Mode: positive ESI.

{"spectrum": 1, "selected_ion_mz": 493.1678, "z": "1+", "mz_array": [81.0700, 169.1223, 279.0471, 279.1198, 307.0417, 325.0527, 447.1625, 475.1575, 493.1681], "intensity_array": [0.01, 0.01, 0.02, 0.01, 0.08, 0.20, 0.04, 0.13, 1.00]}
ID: Ion C22H30NaO11+, likely [M+Na]+ of C22H30O11; structure open. RT 3.2 min.
Peaks:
- 493.1681 = precursor
- 475.1575 = C22H28NaO10+ (H2O lost)
- 447.1625 = C21H28NaO9+ (CH2O2 lost)
- 325.0527 = C12H14NaO9+ (C10H16O2 lost)
- 307.0417 = C12H12NaO8+ (C10H18O3 lost)
- 279.1198 = C13H20NaO5+
- 279.0471 = C11H12NaO7+
- 81.0700 = C6H9+

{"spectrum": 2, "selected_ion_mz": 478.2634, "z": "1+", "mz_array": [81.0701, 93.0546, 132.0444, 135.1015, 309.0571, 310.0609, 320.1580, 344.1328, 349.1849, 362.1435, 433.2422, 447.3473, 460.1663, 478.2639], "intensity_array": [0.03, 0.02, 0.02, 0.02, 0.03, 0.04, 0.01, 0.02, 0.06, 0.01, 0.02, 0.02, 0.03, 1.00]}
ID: Neutral losses: CH3NO to 433.2422. Fragments with one fitting formula: 135.1015 C6H15O3+, 93.0546 C3H9O3+, 81.0701 C6H9+. RT 3.4 min.

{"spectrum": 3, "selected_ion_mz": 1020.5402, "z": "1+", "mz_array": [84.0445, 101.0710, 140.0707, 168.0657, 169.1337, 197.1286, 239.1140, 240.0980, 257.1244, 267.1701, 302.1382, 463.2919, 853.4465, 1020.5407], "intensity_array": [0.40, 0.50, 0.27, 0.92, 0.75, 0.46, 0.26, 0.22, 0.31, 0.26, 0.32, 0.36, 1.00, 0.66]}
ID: Fragments with one fitting formula: 169.1337 C9H17N2O+, 168.0657 C8H10NO3+, 140.0707 C7H10NO2+, 101.0710 C4H9N2O+, 84.0445 C4H6NO+. RT 3.6 min.

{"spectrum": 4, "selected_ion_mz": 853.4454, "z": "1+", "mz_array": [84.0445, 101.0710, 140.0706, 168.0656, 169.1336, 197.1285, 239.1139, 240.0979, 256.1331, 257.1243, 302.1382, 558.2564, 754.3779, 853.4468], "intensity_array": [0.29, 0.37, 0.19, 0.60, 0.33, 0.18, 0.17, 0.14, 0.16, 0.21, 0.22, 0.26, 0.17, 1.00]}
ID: Ion formula probably C42H61N8O11+. RT 3.7 min.
Peaks:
- 853.4468 = precursor
- 754.3779 = C37H52N7O10+ (C5H9NO lost)
- 558.2564 = C27H36N5O8+
- 302.1382 = C17H20NO4+
- 256.1331 = C16H18NO2+
- 240.0979 = C10H14N3O4+
- 197.1285 = C10H17N2O2+
- 169.1336 = C9H17N2O+
- 168.0656 = C8H10NO3+
- 140.0706 = C7H10NO2+
- 101.0710 = C4H9N2O+
- 84.0445 = C4H6NO+

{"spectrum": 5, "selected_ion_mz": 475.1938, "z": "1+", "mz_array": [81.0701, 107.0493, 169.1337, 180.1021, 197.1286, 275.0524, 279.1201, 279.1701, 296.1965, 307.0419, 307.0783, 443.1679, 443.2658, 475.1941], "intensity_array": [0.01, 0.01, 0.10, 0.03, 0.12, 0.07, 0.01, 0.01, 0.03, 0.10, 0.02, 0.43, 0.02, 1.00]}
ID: Neutral losses: CH4O to 443.1679. Fragments with one fitting formula: 169.1337 C9H17N2O+. Ranked ion formulas (unconfirmed): C21H27N6O7+ (96% of fragment height). RT 3.7 min.

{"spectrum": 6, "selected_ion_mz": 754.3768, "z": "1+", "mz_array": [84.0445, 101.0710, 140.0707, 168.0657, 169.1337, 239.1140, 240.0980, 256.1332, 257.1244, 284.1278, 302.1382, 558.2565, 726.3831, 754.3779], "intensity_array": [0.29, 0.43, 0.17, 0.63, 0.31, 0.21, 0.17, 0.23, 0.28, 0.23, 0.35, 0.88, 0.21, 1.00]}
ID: Neutral losses: CO to 726.3831. Fragments with one fitting formula: 169.1337 C9H17N2O+, 168.0657 C8H10NO3+, 140.0707 C7H10NO2+, 101.0710 C4H9N2O+, 84.0445 C4H6NO+. RT 3.7 min.

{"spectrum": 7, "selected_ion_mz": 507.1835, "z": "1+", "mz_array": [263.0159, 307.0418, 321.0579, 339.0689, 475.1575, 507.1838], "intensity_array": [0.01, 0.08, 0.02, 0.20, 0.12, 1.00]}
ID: Ion C23H32NaO11+, likely [M+Na]+ of C23H32O11; structure open. RT 3.9 min.
Peaks:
- 507.1838 = precursor
- 475.1575 = C22H28NaO10+ (CH4O lost)
- 339.0689 = C13H16NaO9+ (C10H16O2 lost)
- 321.0579 = C13H14NaO8+ (C10H18O3 lost)
- 307.0418 = C12H12NaO8+

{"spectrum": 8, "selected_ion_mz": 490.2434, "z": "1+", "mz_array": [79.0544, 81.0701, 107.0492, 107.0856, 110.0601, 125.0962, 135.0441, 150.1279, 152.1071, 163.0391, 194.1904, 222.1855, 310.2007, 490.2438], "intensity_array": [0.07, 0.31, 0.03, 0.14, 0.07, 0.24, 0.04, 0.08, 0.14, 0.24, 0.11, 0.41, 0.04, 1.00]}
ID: Ion formula probably C26H36NO8+. RT 4.4 min.
Peaks:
- 490.2438 = precursor
- 310.2007 = C17H28NO4+ (C9H8O4 lost)
- 222.1855 = C14H24NO+
- 194.1904 = C13H24N+
- 163.0391 = C9H7O3+
- 152.1071 = C9H14NO+
- 150.1279 = C10H16N+
- 135.0441 = C8H7O2+
- 125.0962 = C8H13O+
- 110.0601 = C6H8NO+
- 107.0856 = C8H11+
- 107.0492 = C7H7O+
- 81.0701 = C6H9+
- 79.0544 = C6H7+

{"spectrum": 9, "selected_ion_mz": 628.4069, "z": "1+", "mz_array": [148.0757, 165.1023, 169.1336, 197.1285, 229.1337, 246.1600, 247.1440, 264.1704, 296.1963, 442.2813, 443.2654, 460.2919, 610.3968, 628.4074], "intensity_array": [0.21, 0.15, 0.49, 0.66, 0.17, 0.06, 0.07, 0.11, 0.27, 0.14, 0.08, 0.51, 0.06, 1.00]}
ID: Ion formula probably C34H54N5O6+. RT 4.5 min.
Peaks:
- 628.4074 = precursor
- 610.3968 = C34H52N5O5+ (H2O lost)
- 460.2919 = C24H38N5O4+ (C10H16O2 lost)
- 443.2654 = C24H35N4O4+ (C10H19NO2 lost)
- 442.2813 = C24H36N5O3+ (C10H18O3 lost)
- 296.1963 = C15H26N3O3+
- 264.1704 = C14H22N3O2+
- 247.1440 = C14H19N2O2+
- 246.1600 = C14H20N3O+
- 229.1337 = C14H17N2O+
- 197.1285 = C10H17N2O2+
- 169.1336 = C9H17N2O+
- 165.1023 = C9H13N2O+
- 148.0757 = C9H10NO+

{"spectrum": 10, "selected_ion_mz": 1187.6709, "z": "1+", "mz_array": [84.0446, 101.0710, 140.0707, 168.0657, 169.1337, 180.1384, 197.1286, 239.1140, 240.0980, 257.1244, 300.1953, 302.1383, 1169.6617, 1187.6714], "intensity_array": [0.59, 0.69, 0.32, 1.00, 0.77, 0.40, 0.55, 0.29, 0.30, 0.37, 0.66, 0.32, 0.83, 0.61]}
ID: Neutral losses: H2O to 1169.6617. Fragments with one fitting formula: 169.1337 C9H17N2O+, 168.0657 C8H10NO3+, 140.0707 C7H10NO2+, 101.0710 C4H9N2O+, 84.0446 C4H6NO+. RT 4.6 min.

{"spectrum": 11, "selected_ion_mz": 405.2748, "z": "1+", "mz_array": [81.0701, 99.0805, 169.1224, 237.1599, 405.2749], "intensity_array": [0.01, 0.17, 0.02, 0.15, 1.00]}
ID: Ion formula probably C23H37N2O4+. RT 4.9 min.
Peaks:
- 405.2749 = precursor
- 237.1599 = C13H21N2O2+ (C10H16O2 lost)
- 169.1224 = C10H17O2+
- 99.0805 = C6H11O+
- 81.0701 = C6H9+

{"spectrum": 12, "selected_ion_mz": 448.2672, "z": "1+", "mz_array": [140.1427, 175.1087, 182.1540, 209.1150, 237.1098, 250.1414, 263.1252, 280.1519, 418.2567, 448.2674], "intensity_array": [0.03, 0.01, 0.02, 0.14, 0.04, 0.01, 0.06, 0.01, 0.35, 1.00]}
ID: Ion C23H39NNaO6+, likely [M+Na]+ of C23H39NO6; structure open. RT 5.0 min.
Peaks:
- 448.2674 = precursor
- 418.2567 = C22H37NNaO5+ (CH2O lost)
- 263.1252 = C13H20NaO4+ (C10H19NO2 lost)
- 250.1414 = C12H21NNaO3+ (C11H18O3 lost)
- 237.1098 = C11H18NaO4+
- 209.1150 = C10H18NaO3+
- 182.1540 = C11H20NO+
- 140.1427 = C9H18N+

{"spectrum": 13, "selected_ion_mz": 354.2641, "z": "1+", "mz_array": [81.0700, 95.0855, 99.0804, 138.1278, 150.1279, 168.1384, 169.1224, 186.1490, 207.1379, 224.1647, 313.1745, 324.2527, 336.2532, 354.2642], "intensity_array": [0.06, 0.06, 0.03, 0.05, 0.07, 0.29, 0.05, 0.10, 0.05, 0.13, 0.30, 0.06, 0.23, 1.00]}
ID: Ion formula probably C20H36NO4+. This spectrum alone may not be enough to confirm it. RT 5.1 min.
Peaks:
- 354.2642 = precursor
- 336.2532 = C20H34NO3+ (H2O lost)
- 324.2527 = C19H34NO3+ (CH2O lost)
- 224.1647 = C13H22NO2+ (C7H14O2 lost)
- 207.1379 = C13H19O2+ (C7H17NO2 lost)
- 186.1490 = C10H20NO2+ (C10H16O2 lost)
- 169.1224 = C10H17O2+ (C10H19NO2 lost)
- 168.1384 = C10H18NO+ (C10H18O3 lost)
- 150.1279 = C10H16N+
- 99.0804 = C6H11O+
- 95.0855 = C7H11+
- 81.0700 = C6H9+

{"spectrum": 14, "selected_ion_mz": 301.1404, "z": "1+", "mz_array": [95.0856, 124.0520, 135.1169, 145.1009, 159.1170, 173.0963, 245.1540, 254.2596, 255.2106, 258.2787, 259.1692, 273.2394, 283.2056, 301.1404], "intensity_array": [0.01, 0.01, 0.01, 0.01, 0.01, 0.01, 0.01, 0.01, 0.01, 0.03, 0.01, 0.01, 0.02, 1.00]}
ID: Fragments with one fitting formula: 159.1170 C12H15+, 145.1009 C11H13+, 135.1169 C10H15+, 95.0856 C7H11+. RT 5.4 min.

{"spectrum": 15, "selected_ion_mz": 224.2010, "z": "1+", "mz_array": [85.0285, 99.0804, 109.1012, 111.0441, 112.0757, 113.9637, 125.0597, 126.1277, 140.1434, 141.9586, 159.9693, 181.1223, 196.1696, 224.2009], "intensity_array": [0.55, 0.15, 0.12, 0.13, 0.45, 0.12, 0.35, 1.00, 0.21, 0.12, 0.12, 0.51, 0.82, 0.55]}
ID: Ion C14H26NO+, likely [M+H]+ of C14H25NO; structure open. RT 5.5 min.
Peaks:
- 224.2009 = precursor
- 196.1696 = C12H22NO+ (C2H4 lost)
- 140.1434 = C9H18N+ (C5H8O lost)
- 126.1277 = C8H16N+ (C6H10O lost)
- 112.0757 = C6H10NO+ (C8H16 lost)
- 109.1012 = C8H13+ (C6H13NO lost)
- 99.0804 = C6H11O+ (C8H15N lost)

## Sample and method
Source: Methylobacter tundripaludum
Acquired on: Q-Exactive
Preparation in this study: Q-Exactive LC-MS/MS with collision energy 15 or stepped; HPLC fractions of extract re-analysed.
Method: stepped collision energy
Study: Methylobacter Natural Product Discovery
Repository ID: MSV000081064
